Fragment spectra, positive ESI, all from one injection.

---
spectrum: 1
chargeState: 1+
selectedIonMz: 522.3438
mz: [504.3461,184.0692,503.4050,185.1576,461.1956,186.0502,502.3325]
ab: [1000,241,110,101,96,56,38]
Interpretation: The ion is C26H51NO7P+. What was isolated is the M+2 isotope of that ion. Eluted at 6.9 min.

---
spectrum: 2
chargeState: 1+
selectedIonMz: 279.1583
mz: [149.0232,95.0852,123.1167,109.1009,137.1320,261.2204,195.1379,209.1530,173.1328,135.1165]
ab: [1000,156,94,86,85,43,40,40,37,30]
ion: ["C8H5O3+","C7H11+","C9H15+","C8H13+","C10H17+",null,"C12H19O2+ (loss of C4H4O2)",null,null,null]
Interpretation: C16H23O4+; most likely C16H22O4 as [M+H]+. No structure assigned. Class: Benzene and substituted derivatives. Eluted at 7.0 min.
Possible structures for C16H22O4 [M+H]+ (probability): Dibutyl phthalate, CCCCOC(=O)c1ccccc1C(=O)OCCCC: 0.30; Diisobutyl phthalate, CC(C)COC(=O)c1ccccc1C(=O)OCC(C)C: 0.07; MEHP, CCCCC(CC)COC(=O)c1ccccc1C(=O)O: 0.05; something else: 0.58

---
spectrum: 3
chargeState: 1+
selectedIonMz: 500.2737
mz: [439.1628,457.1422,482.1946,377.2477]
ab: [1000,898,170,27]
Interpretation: Tentative composition C27H38N3O6+. Much of the strong signal is not assigned to this ion. Eluted at 7.0 min.

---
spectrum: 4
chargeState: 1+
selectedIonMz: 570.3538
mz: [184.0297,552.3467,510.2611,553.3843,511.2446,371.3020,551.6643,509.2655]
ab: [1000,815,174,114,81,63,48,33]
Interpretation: The ion is C30H53NO7P+. A better scan would help confirm this. Eluted at 7.0 min.

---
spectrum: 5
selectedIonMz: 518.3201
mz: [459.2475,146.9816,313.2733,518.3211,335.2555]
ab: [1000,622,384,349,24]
ion: ["C21H41NaO7P+ (loss of C3H9N)","C2H5NaO4P+","C19H37O3+","precursor",null]
Interpretation: A weak lead: LPC 16:0, C24H50NO7P, [M+Na]+. Eluted at 7.1 min.

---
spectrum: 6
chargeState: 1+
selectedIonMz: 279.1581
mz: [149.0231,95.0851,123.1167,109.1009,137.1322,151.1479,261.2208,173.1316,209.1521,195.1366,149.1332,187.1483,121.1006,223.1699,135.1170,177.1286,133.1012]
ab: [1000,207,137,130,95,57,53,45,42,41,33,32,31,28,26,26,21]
ion: ["C8H5O3+","C7H11+","C9H15+","C8H13+","C10H17+","C11H19+",null,"C13H17+","C13H21O2+ (loss of C3H2O2)","C12H19O2+ (loss of C4H4O2)",null,null,null,null,null,null,null]
Interpretation: C16H23O4+; most likely C16H22O4 as [M+H]+. No structure assigned. Class: Benzene and substituted derivatives. Eluted at 7.2 min.
Possible structures for C16H22O4 [M+H]+ (probability): Dibutyl phthalate, CCCCOC(=O)c1ccccc1C(=O)OCCCC: 0.30; Diisobutyl phthalate, CC(C)COC(=O)c1ccccc1C(=O)OCC(C)C: 0.07; MEHP, CCCCC(CC)COC(=O)c1ccccc1C(=O)O: 0.05; something else: 0.58

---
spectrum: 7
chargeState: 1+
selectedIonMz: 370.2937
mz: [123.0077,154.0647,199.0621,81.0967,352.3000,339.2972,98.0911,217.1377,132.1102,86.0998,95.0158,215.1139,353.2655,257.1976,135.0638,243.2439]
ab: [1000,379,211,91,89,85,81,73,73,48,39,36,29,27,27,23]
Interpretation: Tentative composition C21H40NO4+. Eluted at 7.2 min.

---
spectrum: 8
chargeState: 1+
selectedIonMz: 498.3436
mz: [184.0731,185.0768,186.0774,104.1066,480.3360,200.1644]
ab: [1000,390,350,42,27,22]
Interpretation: Tentative composition C24H51NO7P+. What was isolated is the M+2 isotope of that ion. Eluted at 7.2 min.

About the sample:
Sample origin: Homo sapiens
Mass spectrometer: LTQ Velos ETD
Study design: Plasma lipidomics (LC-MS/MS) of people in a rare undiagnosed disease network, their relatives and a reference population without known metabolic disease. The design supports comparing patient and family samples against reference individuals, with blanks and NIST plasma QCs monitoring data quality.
Method: LC-MS/MS lipidomics positive mode
Material: blood plasma
Clinical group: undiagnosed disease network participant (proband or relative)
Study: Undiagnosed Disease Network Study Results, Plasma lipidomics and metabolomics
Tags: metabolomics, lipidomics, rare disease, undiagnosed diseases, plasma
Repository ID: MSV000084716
